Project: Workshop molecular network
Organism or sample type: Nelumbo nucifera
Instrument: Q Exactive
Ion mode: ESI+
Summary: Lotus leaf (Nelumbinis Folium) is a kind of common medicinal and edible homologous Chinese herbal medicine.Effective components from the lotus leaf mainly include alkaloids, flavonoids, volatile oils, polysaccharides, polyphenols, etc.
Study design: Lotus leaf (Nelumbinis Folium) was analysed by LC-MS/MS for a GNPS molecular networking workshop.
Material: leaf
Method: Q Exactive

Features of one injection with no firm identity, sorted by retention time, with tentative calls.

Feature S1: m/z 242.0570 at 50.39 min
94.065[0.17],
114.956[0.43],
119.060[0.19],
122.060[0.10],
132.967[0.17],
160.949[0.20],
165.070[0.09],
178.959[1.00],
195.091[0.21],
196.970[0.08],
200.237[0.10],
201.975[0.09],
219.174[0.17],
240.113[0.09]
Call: By mass alone: 122.060 C7H8NO+, 94.065 C6H8N+. No formula scored well. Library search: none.

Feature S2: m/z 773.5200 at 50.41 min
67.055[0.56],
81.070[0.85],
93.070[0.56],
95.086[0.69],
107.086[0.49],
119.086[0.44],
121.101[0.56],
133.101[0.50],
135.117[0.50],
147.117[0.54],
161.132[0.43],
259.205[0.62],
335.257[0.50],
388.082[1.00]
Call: By mass alone: 147.117 C11H15+, 135.117 C10H15+, 133.101 C10H13+, 121.101 C9H13+, 119.086 C9H11+, 107.086 C8H11+, 95.086 C7H11+, 93.070 C7H9+, 81.070 C6H9+. No formula scored well. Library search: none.

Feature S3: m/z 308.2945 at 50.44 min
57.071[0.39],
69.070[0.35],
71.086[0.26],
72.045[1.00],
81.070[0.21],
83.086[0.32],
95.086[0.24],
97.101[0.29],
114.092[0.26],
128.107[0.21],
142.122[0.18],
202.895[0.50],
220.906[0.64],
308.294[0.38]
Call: A weak lead: FA 18:2 amide of dimethylamine, C20H37NO, [M+H]+. Confidence 0.51.
Annotated peaks: 308.294: precursor; 142.122: C8H16NO+; 128.107: C7H14NO+; 114.092: C6H12NO+; 97.101: C7H13+; 95.086: C7H11+; 83.086: C6H11+; 81.070: C6H9+; 72.045: C3H6NO+; 71.086: C5H11+; 69.070: C5H9+; 57.071: C4H9+

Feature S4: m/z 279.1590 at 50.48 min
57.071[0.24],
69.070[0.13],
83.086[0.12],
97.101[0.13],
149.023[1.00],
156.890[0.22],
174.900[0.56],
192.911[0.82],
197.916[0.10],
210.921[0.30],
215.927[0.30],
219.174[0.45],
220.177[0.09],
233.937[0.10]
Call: Likely formula C16H22O4 ([M+H]+, ion C16H23O4+). Some main peaks are unassigned, so the spectrum may be mixed.

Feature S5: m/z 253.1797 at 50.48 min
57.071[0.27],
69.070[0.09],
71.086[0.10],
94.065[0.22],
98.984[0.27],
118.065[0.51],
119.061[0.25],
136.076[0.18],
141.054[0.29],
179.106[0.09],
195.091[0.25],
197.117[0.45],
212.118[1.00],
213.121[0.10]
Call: Likely formula C15H24O3 ([M+H]+, ion C15H25O3+). Some main peaks are unassigned, so the spectrum may be mixed.

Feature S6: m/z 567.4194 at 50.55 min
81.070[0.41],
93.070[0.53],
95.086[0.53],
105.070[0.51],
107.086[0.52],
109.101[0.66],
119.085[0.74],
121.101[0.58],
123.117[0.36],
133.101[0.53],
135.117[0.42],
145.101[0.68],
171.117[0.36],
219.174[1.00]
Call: Likely formula C40H54O2 ([M+H]+, ion C40H55O2+). Class: Prenol lipids. Confidence 0.81.
Annotated peaks: 219.174: C15H23O+; 171.117: C13H15+; 145.101: C11H13+; 135.117: C10H15+; 133.101: C10H13+; 123.117: C9H15+; 121.101: C9H13+; 119.085: C9H11+; 109.101: C8H13+; 107.086: C8H11+; 105.070: C8H9+; 95.086: C7H11+; 93.070: C7H9+; 81.070: C6H9+

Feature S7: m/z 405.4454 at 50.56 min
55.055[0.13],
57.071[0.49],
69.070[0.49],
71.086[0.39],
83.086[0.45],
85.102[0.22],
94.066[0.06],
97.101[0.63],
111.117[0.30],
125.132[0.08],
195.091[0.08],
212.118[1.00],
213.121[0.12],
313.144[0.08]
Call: Best ion formula, uncertain: C29H57+. Another ion of the same compound would help confirm this. Confidence 0.70.
Annotated peaks: 125.132: C9H17+; 111.117: C8H15+; 97.101: C7H13+; 85.102: C6H13+; 83.086: C6H11+; 71.086: C5H11+; 69.070: C5H9+; 57.071: C4H9+; 55.055: C4H7+

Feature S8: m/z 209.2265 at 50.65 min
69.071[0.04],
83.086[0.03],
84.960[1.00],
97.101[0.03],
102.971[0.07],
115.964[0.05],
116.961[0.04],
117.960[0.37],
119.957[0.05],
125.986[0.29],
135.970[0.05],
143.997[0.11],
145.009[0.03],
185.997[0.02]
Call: Best ion formula, uncertain: C15H29+. The call may need more than this one scan. Some main peaks are unassigned, so the spectrum may be mixed.

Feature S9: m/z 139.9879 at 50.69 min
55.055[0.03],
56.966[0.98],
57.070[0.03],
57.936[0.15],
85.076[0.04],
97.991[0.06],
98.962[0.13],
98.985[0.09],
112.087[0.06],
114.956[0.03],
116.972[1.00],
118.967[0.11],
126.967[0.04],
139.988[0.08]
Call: Likely inorganic or metal-containing ion. Confidence 0.80.

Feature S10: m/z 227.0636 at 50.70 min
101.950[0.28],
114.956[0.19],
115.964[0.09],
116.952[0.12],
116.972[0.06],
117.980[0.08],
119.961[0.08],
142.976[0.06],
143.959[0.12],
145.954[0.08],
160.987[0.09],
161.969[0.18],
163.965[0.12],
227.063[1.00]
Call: No formula scored well. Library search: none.

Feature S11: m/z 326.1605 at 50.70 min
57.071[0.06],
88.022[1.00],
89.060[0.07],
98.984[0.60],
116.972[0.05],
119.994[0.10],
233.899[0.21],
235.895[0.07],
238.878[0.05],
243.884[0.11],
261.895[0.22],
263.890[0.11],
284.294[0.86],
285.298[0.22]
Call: Tentatively CN(C)C(=S)Sc1cc(C(C)(C)C)c(O)c(C(C)(C)C)c1 or a related isomer (C17H27NOS2, [M+H]+). Some main peaks are unassigned, so the spectrum may be mixed.

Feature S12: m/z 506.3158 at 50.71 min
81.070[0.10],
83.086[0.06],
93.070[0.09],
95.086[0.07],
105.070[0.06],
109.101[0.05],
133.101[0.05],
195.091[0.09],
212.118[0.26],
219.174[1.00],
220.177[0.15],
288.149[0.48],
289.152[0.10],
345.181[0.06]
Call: By mass alone: 133.101 C10H13+, 105.070 C8H9+, 95.086 C7H11+, 93.070 C7H9+, 83.086 C6H11+, 81.070 C6H9+. No formula scored well. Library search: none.

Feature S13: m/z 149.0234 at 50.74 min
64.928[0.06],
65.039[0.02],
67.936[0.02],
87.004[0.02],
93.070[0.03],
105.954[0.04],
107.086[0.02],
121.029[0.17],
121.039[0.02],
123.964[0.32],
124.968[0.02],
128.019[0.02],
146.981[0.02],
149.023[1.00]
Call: Best ion formula, uncertain: C8H5O3+. May be an in-source fragment.

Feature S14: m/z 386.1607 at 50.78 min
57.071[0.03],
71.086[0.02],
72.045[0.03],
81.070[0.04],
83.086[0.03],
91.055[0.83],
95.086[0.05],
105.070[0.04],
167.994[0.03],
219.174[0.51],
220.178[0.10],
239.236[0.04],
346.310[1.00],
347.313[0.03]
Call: Ion formula C22H28NOS2+; adduct and structure open. A better scan would help confirm this. Confidence 0.91.
Annotated peaks: 219.174: C15H23O+; 95.086: C7H11+; 91.055: C7H7+

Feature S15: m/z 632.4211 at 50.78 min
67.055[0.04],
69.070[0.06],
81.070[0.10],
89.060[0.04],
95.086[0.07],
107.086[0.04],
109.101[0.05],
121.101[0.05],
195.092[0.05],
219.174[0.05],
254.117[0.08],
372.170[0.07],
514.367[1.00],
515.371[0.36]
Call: By mass alone: 95.086 C7H11+, 81.070 C6H9+. No formula scored well. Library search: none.

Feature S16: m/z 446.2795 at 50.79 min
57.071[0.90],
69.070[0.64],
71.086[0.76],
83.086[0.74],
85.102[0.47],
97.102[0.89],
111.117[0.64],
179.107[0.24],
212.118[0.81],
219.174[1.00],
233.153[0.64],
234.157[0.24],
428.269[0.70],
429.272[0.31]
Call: Mass differences fit H2O to 428.269. By mass alone: 111.117 C8H15+, 97.102 C7H13+, 85.102 C6H13+, 83.086 C6H11+, 69.070 C5H9+. No formula scored well. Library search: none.

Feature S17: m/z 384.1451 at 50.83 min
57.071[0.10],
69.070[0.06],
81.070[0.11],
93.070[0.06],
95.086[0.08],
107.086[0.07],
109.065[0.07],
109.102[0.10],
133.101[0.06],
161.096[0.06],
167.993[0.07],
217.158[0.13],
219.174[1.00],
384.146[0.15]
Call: By mass alone: 133.101 C10H13+, 109.102 C8H13+, 109.065 C7H9O+, 107.086 C8H11+, 95.086 C7H11+, 93.070 C7H9+, 81.070 C6H9+, 69.070 C5H9+. No formula scored well. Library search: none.

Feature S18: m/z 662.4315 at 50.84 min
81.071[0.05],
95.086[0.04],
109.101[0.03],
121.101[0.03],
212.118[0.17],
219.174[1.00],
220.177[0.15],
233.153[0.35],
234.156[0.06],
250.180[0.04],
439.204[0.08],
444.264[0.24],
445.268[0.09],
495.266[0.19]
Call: Best ion formula, uncertain: C30H64NO14+. The call may need more than this one scan. Confidence 0.66.
Annotated peaks: 233.153: C15H21O2+; 219.174: C15H23O+; 81.071: C6H9+
Ranked candidates for C30H60O14 [M+NH4]+: C=CCOCCOCCOCCOCCOCCOCCOCCOCCOCCOCCOCCOCCOCCOC 11%; something else 89%

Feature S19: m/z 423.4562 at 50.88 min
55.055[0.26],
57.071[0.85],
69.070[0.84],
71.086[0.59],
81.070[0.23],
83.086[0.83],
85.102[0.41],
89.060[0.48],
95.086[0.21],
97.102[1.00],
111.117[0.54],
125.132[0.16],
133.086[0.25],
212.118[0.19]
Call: Likely formula C29H58O ([M+H]+, ion C29H59O+). Confidence 0.77.
Annotated peaks: 125.132: C9H17+; 111.117: C8H15+; 97.102: C7H13+; 95.086: C7H11+; 85.102: C6H13+; 83.086: C6H11+; 81.070: C6H9+; 71.086: C5H11+; 69.070: C5H9+; 57.071: C4H9+; 55.055: C4H7+

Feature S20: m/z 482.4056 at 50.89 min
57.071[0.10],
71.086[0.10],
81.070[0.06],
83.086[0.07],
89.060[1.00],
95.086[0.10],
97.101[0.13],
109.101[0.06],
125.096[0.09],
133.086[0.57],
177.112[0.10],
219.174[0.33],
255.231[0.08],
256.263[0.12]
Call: Likely formula C25H52O7 ([M+NH4]+, ion C25H56NO7+). A better scan would help confirm this. Confidence 0.80.
Annotated peaks: 256.263: C16H34NO+; 219.174: C15H23O+; 125.096: C8H13O+; 109.101: C8H13+; 97.101: C7H13+; 95.086: C7H11+; 83.086: C6H11+; 81.070: C6H9+; 71.086: C5H11+; 57.071: C4H9+
Ranked candidates for C25H52O7 [M+NH4]+: CCCCCCCCCCCCCOCCOCCOCCOCCOCCOCCO 17%; CCCCCCCCCCCC(C)OCCOCCOCCOCCOCCOCCO (in silico) 10%; CC(C)CCCCCCCCCCOCCOCCOCCOCCOCCOCCO 3%; something else 70%

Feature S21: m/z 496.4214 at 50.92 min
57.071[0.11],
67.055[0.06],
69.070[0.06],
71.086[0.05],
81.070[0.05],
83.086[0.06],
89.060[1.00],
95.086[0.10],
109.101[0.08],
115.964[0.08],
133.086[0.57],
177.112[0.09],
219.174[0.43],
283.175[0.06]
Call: By mass alone: 133.086 C6H13O3+, 109.101 C8H13+, 95.086 C7H11+, 89.060 C4H9O2+, 83.086 C6H11+, 71.086 C5H11+, 69.070 C5H9+, 67.055 C5H7+. No formula scored well. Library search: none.

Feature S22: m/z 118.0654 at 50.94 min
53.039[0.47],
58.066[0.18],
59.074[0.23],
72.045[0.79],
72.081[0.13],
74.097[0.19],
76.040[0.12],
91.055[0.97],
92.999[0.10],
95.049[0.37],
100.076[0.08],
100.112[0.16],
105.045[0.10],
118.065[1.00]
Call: Ion formula C8H8N+; adduct and structure open.

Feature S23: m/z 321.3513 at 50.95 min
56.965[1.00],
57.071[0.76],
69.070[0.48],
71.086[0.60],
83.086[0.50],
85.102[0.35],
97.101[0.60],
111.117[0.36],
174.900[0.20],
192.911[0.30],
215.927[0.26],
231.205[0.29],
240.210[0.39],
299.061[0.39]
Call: Best ion formula, uncertain: C23H45+. Confidence 0.59.
Annotated peaks: 111.117: C8H15+; 97.101: C7H13+; 85.102: C6H13+; 83.086: C6H11+; 71.086: C5H11+; 69.070: C5H9+; 57.071: C4H9+

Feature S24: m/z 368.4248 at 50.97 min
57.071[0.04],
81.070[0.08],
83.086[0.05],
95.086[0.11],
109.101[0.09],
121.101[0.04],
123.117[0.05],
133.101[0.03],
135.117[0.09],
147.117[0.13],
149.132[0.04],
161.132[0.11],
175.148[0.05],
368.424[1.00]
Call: Best ion formula, uncertain: C25H54N+. The call may need more than this one scan.

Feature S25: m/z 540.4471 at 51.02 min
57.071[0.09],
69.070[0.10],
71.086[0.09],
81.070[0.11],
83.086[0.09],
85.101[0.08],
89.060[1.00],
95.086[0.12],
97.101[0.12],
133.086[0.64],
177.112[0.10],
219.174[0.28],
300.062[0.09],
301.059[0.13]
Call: Best ion formula, uncertain: C28H62NO8+. Confidence 0.58.
Annotated peaks: 219.174: C15H23O+; 97.101: C7H13+; 95.086: C7H11+; 85.101: C6H13+; 83.086: C6H11+; 81.070: C6H9+; 71.086: C5H11+; 69.070: C5H9+; 57.071: C4H9+
Ranked candidates for C28H58O8 [M+NH4]+: CCCCCCCCCCCCCCOCCOCCOCCOCCOCCOCCOCCO 44%; something else 56%

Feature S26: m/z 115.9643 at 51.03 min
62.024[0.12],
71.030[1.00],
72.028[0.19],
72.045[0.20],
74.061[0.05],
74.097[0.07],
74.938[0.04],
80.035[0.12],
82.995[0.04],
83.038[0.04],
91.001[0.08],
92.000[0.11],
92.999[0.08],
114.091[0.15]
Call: No formula scored well. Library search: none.

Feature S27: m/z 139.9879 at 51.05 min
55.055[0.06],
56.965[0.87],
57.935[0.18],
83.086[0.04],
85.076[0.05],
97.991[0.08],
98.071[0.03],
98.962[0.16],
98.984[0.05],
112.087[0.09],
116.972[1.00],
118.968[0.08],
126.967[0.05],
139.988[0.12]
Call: Likely inorganic or metal-containing ion. Confidence 0.80.

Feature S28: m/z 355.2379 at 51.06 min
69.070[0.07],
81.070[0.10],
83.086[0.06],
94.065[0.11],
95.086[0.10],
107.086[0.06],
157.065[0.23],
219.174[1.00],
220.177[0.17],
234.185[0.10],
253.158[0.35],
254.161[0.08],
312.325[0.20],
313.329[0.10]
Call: Likely formula C22H30N2O2 ([M+H]+, ion C22H31N2O2+). A better scan would help confirm this. Confidence 0.87.
Annotated peaks: 253.158: C18H21O+; 234.185: C15H24NO+; 219.174: C15H23O+; 157.065: C11H9O+; 107.086: C8H11+; 95.086: C7H11+; 94.065: C6H8N+; 83.086: C6H11+; 81.070: C6H9+; 69.070: C5H9+
Ranked candidates for C22H30N2O2 [M+H]+: 1-[(3,5-ditert-butyl-4-hydroxyphenyl)methyl]-3-phenylurea, CC(C)(C)c1cc(CNC(=O)Nc2ccccc2)cc(C(C)(C)C)c1O 26%; something else 74%

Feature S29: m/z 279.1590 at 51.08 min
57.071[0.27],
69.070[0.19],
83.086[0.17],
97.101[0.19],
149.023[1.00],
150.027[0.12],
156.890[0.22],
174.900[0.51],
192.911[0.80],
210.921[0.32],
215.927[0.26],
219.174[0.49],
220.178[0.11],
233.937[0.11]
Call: Likely formula C16H22O4 ([M+H]+, ion C16H23O4+). Some main peaks are unassigned, so the spectrum may be mixed.
